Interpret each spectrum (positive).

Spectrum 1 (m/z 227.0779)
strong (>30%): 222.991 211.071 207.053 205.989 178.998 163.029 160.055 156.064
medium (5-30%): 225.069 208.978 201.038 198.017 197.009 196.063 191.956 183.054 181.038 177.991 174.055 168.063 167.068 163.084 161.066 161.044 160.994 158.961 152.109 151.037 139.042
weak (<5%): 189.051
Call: Losses from the precursor: C2H6O to 181.038. No confident formula. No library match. RT 2.1 min.

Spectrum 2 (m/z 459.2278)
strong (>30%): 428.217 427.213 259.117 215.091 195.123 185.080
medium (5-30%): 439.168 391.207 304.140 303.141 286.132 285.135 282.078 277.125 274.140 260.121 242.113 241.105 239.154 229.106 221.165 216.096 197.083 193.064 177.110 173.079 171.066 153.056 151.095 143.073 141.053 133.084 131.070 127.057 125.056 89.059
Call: Fragments with one fitting formula: 89.059 C4H9O2+. No confident formula. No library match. RT 2.2 min.

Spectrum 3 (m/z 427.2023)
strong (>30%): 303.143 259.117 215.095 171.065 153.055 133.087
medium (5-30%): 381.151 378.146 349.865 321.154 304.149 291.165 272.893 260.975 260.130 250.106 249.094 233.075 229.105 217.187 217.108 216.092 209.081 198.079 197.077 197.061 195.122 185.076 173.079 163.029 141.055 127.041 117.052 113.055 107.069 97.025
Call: Fragments with one fitting formula: 107.069 C4H11O3+. No confident formula. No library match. RT 2.2 min.

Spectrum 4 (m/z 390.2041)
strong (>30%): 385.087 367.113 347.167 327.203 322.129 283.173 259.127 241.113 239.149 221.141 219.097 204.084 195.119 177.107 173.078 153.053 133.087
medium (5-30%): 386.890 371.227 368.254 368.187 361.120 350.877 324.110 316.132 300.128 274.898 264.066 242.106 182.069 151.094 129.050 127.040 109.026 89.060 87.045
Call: Fragments with one fitting formula: 89.060 C4H9O2+, 87.045 C4H7O2+. Often a marker: 89.060 (polyethylene glycol unit); isomers are possible. No confident formula. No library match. RT 3.0 min.

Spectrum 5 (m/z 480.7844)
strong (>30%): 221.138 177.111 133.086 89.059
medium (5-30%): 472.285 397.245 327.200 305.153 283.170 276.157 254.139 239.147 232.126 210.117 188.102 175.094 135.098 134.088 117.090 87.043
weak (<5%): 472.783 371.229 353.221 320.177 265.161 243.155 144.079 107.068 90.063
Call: Fragments with one fitting formula: 89.059 C4H9O2+, 87.043 C4H7O2+. Often a marker: 89.059 (polyethylene glycol unit); isomers are possible. No confident formula. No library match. RT 3.4 min.

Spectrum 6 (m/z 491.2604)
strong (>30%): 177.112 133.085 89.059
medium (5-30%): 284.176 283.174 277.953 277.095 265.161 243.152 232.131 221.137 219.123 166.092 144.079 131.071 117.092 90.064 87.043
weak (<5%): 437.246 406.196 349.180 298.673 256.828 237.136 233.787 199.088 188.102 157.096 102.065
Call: Fragments with one fitting formula: 89.059 C4H9O2+, 87.043 C4H7O2+. Often a marker: 89.059 (polyethylene glycol unit); isomers are possible. No confident formula. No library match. RT 3.8 min.

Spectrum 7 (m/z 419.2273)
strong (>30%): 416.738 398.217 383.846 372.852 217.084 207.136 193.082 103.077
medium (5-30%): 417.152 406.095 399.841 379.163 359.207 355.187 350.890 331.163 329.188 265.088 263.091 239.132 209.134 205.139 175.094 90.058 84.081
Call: Losses from the precursor: C2H4O2 to 359.207. Fragments with one fitting formula: 84.081 C5H10N+. Often a marker: 84.081 (lysine or pipecolate immonium); isomers are possible. No confident formula. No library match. RT 4.2 min.

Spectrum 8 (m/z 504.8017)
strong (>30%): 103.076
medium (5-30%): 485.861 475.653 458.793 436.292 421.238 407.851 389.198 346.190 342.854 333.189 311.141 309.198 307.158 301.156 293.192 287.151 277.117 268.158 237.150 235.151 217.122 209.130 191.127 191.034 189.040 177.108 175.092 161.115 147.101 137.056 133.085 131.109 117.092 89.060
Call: Losses from the precursor: CH2O2 to 458.793. Fragments with one fitting formula: 89.060 C4H9O2+. Often a marker: 89.060 (polyethylene glycol unit); isomers are possible. No confident formula. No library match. RT 4.3 min.

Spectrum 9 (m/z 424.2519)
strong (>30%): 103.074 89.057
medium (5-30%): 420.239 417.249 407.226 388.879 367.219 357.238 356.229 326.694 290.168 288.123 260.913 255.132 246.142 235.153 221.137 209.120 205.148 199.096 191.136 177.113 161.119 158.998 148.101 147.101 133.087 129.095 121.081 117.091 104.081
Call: Losses from the precursor: NH3 to 407.226. Fragments with one fitting formula: 104.081 C3H10N3O+. No confident formula. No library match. RT 4.4 min.

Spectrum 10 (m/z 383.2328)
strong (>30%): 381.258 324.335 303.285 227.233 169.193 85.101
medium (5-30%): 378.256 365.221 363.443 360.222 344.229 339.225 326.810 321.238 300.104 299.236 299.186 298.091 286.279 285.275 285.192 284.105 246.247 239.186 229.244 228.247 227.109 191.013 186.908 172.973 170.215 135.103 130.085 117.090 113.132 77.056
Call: Losses from the precursor: H2O to 365.221. Fragments with one fitting formula: 113.132 C8H17+, 85.101 C6H13+. No confident formula. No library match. RT 6.5 min.

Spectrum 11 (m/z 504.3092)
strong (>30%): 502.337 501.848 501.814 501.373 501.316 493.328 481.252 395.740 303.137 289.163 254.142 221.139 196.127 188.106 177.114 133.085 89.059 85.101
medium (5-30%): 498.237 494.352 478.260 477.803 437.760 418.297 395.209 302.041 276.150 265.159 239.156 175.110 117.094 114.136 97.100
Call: Fragments with one fitting formula: 97.100 C7H13+, 89.059 C4H9O2+, 85.101 C6H13+. Often a marker: 89.059 (polyethylene glycol unit); isomers are possible. No confident formula. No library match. RT 7.1 min.

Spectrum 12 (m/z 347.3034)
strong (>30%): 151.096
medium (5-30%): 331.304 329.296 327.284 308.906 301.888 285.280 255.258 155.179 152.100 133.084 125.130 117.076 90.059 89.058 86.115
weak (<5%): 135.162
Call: Fragments with one fitting formula: 155.179 C11H23+, 89.058 C4H9O2+. Often a marker: 89.058 (polyethylene glycol unit); isomers are possible. No confident formula. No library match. RT 7.4 min.

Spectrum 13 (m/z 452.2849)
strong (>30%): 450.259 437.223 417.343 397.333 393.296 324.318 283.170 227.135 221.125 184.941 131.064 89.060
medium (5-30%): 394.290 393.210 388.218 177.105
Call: Losses from the precursor: C3H9N to 393.210. Fragments with one fitting formula: 89.060 C4H9O2+. Often a marker: 89.060 (polyethylene glycol unit); isomers are possible. No confident formula. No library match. RT 7.8 min.

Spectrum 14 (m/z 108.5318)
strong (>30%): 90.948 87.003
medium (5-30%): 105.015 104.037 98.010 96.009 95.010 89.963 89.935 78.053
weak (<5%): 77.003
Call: No confident formula. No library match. RT 10.0 min.

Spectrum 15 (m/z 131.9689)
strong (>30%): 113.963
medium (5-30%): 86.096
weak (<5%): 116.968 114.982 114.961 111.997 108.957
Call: Likely inorganic or metal-containing ion. RT 10.0 min.

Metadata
Source: Homo sapiens
MS platform: maXis
Material: facial skin swab
Extract: ethanol-water 1:1
Method: C18 reverse phase, ESI positive, maXis
Clinical group: healthy
Title: Shiseido skin samples
